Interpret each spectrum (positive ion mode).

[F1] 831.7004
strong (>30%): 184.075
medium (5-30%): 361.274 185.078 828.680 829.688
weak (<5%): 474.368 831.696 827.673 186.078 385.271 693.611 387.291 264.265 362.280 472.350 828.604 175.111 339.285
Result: Probably PC O-40:1, C48H96NO7P, as [M+H]+. The selected precursor is its M+1 isotope peak. tR 585 s.

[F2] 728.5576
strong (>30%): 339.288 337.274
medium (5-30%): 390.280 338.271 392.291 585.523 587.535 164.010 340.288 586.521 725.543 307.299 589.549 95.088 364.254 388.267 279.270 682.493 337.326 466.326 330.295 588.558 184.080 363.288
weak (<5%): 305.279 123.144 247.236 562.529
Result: C41H79NO7P+; most likely C41H78NO7P as [M+H]+. No structure assigned. Class: Glycerophospholipids. tR 669 s.
Annotated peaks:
m/z 586.521 C38H68NO3+ (C3H11O4P lost)
m/z 585.523 C39H69O3+ (C2H10NO4P lost)
m/z 392.291 C20H43NO4P+
m/z 363.288 C23H39O3+
m/z 339.288 C21H39O3+
m/z 338.271 C20H36NO3+
m/z 337.274 C21H37O3+
m/z 307.299 C21H39O+
m/z 279.270 C19H35O+

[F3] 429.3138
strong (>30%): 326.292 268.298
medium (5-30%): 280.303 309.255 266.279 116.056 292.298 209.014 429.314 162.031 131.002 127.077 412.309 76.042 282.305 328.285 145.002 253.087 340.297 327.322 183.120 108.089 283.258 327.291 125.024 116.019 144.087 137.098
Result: C23H45N2O3S+; most likely C23H44N2O3S as [M+H]+. No structure assigned. Class: Carboxylic acids and derivatives. A better scan would help confirm this. tR 549 s.
Annotated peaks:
m/z 429.314 C23H45N2O3S+ precursor
m/z 328.285 C19H38NO3+ (C4H7NS lost)
m/z 327.291 C20H39O3+ (C3H6N2S lost)
m/z 309.255 C18H33N2O2+ (C5H12OS lost)
m/z 183.120 C11H19S+
m/z 125.024 C6H5O3+
Chance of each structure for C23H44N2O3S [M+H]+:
CCCCCCCCCCCCCCCCCC1NC(C(=O)NCC(=O)O)CS1 (in silico) 0.08
CCCCCCCCC=CCCCCCCCCNC(CS)C(=O)NCC(=O)O (in silico) 0.05
other 0.87

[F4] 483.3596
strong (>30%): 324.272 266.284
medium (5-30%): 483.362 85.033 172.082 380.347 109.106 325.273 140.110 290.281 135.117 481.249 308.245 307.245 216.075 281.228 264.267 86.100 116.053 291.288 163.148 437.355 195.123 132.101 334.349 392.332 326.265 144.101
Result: C27H51N2O3S+; most likely C27H50N2O3S as [M+H]+. No structure assigned. Class: Carboxylic acids and derivatives. tR 578 s.
Annotated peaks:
m/z 483.362 C27H51N2O3S+ precursor
m/z 437.355 C26H49N2OS+ (CH2O2 lost)
m/z 334.349 C23H44N+ (C4H7NO3S lost)
m/z 324.272 C20H38NS+ (C7H13NO3 lost)
m/z 307.245 C20H35S+ (C7H16N2O3 lost)
m/z 281.228 C18H33S+
m/z 266.284 C18H36N+
m/z 163.148 C12H19+
m/z 144.101 C7H14NO2+
m/z 135.117 C10H15+
m/z 132.101 C6H14NO2+
m/z 116.053 C5H10NS+

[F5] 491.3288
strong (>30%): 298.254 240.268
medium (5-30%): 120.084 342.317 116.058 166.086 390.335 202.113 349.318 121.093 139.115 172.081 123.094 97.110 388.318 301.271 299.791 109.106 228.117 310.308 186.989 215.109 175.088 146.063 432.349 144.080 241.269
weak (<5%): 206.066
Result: C28H47N2O3S+; most likely C28H46N2O3S as [M+H]+. No structure assigned. Class: Carboxylic acids and derivatives. A better scan would help confirm this. tR 571 s.
Annotated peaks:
m/z 432.349 C27H46NO3+ (CHNS lost)
m/z 390.335 C25H44NO2+ (C3H3NOS lost)
m/z 342.317 C24H40N+ (C4H7NO3S lost)
m/z 298.254 C21H32N+ (C7H15NO3S lost)
m/z 240.268 C16H34N+
m/z 215.109 C11H19O2S+
m/z 175.088 C10H11N2O+
m/z 166.086 C9H12NO2+
m/z 146.063 C6H12NOS+
m/z 144.080 C10H10N+
m/z 120.084 C5H14NS+
Chance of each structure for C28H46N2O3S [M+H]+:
CCCCCCCCCCCCCCCC1NC(C(=O)NC(Cc2ccccc2)C(=O)O)CS1 (in silico) 0.17
other 0.83

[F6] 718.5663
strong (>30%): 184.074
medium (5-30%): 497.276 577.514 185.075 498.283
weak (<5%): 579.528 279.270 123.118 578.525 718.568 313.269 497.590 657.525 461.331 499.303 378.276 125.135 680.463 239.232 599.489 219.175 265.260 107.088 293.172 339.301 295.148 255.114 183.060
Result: Probably PC O-32:1, C40H80NO7P, as [M+H]+. A better scan would help confirm this. tR 678 s.

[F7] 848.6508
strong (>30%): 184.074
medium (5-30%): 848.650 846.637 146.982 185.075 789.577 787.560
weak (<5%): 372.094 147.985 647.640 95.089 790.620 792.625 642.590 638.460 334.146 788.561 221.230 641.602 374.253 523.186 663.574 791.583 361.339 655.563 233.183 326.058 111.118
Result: A weak lead: PC O-42:6, C50H90NO7P, [M+H]+. A better scan would help confirm this. tR 627 s.
Annotated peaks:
m/z 848.650 C50H91NO7P+ precursor
m/z 789.577 C47H82O7P+ (C3H9N lost)

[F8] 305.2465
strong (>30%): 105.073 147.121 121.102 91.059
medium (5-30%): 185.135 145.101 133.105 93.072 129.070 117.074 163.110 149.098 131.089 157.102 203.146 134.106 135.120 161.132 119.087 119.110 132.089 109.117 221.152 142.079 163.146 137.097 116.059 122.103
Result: Ion formula C20H33O2+; adduct and structure open. Much of the strong signal is not assigned to this ion. tR 505 s.

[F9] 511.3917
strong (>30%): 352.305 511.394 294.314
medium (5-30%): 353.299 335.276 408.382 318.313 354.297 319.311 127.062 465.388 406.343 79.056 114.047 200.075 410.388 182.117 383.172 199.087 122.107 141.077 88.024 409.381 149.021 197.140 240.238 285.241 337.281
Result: Candidate ion formulas, none certain: C29H55N2O3S+ (75% of fragment height). Mass differences fit CH2O2 to 465.388. By mass alone: 141.077 C5H9N4O+. tR 606 s.

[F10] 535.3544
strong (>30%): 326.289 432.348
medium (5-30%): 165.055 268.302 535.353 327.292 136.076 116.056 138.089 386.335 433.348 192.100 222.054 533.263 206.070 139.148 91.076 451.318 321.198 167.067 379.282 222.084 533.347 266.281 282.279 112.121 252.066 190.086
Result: By mass alone: 139.148 C10H19+, 91.076 C4H11O2+. tR 548 s.

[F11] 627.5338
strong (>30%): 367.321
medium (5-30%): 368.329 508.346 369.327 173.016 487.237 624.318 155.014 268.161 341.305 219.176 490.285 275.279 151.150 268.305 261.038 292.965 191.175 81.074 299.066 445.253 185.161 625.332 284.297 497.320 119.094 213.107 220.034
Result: Ion formula probably C41H71O4+. tR 436 s.
Annotated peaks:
m/z 367.321 C23H43O3+
m/z 341.305 C21H41O3+

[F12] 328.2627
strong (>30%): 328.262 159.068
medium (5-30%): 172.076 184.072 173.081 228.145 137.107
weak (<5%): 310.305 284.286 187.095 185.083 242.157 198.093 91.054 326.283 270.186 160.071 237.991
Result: Ion formula C22H34NO+; adduct and structure open. A better scan would help confirm this. tR 465 s.
Annotated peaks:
m/z 328.262 C22H34NO+ precursor
m/z 270.186 C18H24NO+ (C4H10 lost)
m/z 172.076 C11H10NO+ (C11H24 lost)
m/z 159.068 C10H9NO+•
m/z 91.054 C7H7+
Chance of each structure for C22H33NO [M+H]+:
2-Tridecyl-1H-quinolin-4-one, CCCCCCCCCCCCCc1cc(=O)c2ccccc2[nH]1 0.28
other 0.72

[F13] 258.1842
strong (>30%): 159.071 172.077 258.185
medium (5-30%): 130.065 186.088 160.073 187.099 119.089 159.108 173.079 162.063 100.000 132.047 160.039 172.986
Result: Ion formula C17H24NO+; adduct and structure open. A better scan would help confirm this. tR 346 s.

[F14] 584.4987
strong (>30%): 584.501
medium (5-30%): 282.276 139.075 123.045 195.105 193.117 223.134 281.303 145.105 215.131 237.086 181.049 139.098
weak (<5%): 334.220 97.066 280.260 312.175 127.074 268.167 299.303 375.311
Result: Ion formula C36H67NNaO3+; adduct and structure open. This ion alone may not settle the call. tR 694 s.

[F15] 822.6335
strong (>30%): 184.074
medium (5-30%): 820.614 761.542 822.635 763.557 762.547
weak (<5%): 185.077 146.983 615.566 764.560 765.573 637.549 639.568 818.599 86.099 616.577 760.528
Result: C48H89NO7P+; most likely C48H88NO7P as [M+H]+. No structure assigned. A better scan would help confirm this. tR 577 s.

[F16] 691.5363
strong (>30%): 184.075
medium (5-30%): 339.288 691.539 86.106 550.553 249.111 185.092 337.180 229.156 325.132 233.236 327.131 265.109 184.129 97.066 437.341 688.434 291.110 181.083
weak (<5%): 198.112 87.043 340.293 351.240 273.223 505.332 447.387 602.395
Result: A weak lead: SM 32:1;O3, C37H75N2O7P, [M+H]+. tR 581 s.
Annotated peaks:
m/z 691.539 C37H76N2O7P+ precursor
m/z 550.553 C36H72NO2+ (CH4NO5P lost)
m/z 505.332 C26H50O7P+ (C11H26N2 lost)
m/z 437.341 C23H50O5P+
m/z 339.288 C21H39O3+
m/z 291.110 C11H20N2O5P+
m/z 273.223 C19H29O+
m/z 249.111 C14H17O4+
m/z 229.156 C11H21N2O3+
m/z 198.112 C10H16NO3+
m/z 185.092 C8H13N2O3+
m/z 97.066 C6H9O+
m/z 87.043 C4H7O2+

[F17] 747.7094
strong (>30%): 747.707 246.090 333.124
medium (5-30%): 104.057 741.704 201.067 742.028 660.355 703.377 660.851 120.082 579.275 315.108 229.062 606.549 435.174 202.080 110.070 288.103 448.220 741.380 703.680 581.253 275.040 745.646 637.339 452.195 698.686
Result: By mass alone: 120.082 C8H10N+. tR 301 s.

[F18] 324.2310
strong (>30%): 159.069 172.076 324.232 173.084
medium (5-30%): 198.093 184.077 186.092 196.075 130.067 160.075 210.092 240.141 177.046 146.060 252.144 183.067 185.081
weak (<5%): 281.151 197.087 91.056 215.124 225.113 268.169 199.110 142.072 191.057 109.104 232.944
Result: Ion formula C22H30NO+; adduct and structure open. Class: Quinolines and derivatives. A better scan would help confirm this. tR 407 s.
Annotated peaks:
m/z 324.232 C22H30NO+ precursor
m/z 268.169 C18H22NO+ (C4H8 lost)
m/z 210.092 C14H12NO+ (C8H18 lost)
m/z 198.093 C13H12NO+ (C9H18 lost)
m/z 196.075 C13H10NO+ (C9H20 lost)
m/z 186.092 C12H12NO+ (C10H18 lost)
m/z 173.084 C11H11NO+•
m/z 172.076 C11H10NO+ (C11H20 lost)
m/z 159.069 C10H9NO+•
m/z 146.060 C9H8NO+ (C13H22 lost)

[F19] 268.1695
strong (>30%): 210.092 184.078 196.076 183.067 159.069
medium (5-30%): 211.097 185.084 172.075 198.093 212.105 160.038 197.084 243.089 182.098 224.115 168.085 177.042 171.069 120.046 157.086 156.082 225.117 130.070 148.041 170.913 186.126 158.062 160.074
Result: Ion formula probably C18H22NO+. This ion alone may not settle the call. tR 357 s.

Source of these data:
Sample origin: Homo sapiens
Instrument: maXis
Study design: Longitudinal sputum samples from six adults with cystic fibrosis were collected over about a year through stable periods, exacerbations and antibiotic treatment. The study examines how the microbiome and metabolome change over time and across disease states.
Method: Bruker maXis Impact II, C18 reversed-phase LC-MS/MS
Material: sputum
Extract: ethyl acetate and methanol
Clinical group: cystic fibrosis
Dataset: Longitudinal CF Sputum Samples
Tags: Cystic Fibrosis
